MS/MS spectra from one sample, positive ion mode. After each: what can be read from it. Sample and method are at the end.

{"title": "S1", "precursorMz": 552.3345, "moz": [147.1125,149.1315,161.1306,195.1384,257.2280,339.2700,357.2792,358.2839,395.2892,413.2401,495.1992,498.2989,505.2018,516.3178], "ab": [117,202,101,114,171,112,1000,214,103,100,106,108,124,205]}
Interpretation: Precursor loses 3 H2O to 498.2989. Small ions: 149.1315 C11H17+. It comes off at 5.4 min.

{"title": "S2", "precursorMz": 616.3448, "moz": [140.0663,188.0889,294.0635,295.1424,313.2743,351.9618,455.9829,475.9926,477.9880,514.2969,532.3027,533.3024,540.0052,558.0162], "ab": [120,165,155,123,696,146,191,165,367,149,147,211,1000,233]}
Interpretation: Ion C27H55NO12P+, likely [M+H]+ of C27H54NO12P; structure open. Much of the strong signal is not assigned to this ion. It comes off at 6.4 min.

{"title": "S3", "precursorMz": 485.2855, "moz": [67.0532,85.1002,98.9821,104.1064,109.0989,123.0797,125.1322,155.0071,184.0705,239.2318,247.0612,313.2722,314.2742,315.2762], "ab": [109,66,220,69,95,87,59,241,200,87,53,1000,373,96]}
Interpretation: Likely the lipid LPG 16:0 (C22H45O9P, [M+H]+). It comes off at 6.9 min.
Assigned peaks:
- 313.2722 C19H37O3+
- 239.2318 C16H31O+
- 155.0071 C3H8O5P+
- 125.1322 C9H17+
- 123.0797 C8H11O+
- 109.0989 C8H13+
- 98.9821 H4O4P+
- 85.1002 C6H13+
- 67.0532 C5H7+

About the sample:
Organism: Homo sapiens
Acquired on: maXis
Preparation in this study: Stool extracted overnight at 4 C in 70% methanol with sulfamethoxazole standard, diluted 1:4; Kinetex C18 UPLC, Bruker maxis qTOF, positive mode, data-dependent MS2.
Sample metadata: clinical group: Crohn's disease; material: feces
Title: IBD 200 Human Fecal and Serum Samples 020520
